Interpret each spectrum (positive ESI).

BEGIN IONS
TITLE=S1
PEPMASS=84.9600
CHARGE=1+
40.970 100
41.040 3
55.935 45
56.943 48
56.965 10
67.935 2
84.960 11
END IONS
Likely inorganic or metal-containing ion. Estimated probability 0.80.

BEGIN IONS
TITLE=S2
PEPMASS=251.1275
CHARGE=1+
43.054 16 C3H7+
81.069 46 C6H9+ (loss of C8H10O4)
85.029 100 C4H5O2+ (loss of C10H14O2)
93.071 17
98.983 19
120.972 13
135.081 15 C9H11O+ (loss of C5H8O3)
147.081 45 C10H11O+ (loss of C4H8O3)
151.075 18 C9H11O2+ (loss of C5H8O2)
193.085 21 C11H13O3+ (loss of C3H6O)
END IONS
Ion formula probably C14H19O4+. Estimated probability 0.62.

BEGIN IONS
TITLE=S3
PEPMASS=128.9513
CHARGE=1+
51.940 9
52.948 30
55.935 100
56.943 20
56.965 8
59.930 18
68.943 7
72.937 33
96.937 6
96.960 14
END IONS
Likely inorganic or metal-containing ion. Estimated probability 0.80.

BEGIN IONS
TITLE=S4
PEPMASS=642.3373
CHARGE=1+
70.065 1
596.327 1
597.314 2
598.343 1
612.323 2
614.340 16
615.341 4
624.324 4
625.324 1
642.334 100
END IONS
Mass differences fit H2O to 624.324, CO to 614.340, CH3NO to 597.314. By mass alone: 70.065 C4H8N+.

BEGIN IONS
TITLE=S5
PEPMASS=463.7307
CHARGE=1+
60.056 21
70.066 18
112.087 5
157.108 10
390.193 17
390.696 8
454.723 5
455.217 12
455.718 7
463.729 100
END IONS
By mass alone: 157.108 C6H13N4O+, 112.087 C5H10N3+, 70.066 C4H8N+. Commonly read as 70.066 (proline immonium), though other structures fit.

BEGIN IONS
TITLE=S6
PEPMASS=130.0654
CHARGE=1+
55.935 6
56.943 60
59.930 6
71.929 6
72.937 6
77.039 44 C6H5+ (loss of C3H3N)
97.969 3
103.054 36 C8H7+ (loss of HCN)
128.049 6
130.065 100 C9H8N+ precursor
END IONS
Composition C9H8N+; not identified further. Estimated probability 1.00.

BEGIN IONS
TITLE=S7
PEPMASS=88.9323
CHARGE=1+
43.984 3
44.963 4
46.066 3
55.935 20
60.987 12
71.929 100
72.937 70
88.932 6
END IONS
Likely inorganic or metal-containing ion. Estimated probability 0.80.

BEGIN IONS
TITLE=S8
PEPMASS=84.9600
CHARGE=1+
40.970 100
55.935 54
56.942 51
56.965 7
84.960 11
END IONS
Likely inorganic or metal-containing ion. Estimated probability 0.80.

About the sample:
Organism or sample type: Homo sapiens
Instrument: 6545 Q-TOF LC/MS
Study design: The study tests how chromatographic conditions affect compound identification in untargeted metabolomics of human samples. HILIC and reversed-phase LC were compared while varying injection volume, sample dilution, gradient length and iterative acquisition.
Dose: 40 uL injection
Data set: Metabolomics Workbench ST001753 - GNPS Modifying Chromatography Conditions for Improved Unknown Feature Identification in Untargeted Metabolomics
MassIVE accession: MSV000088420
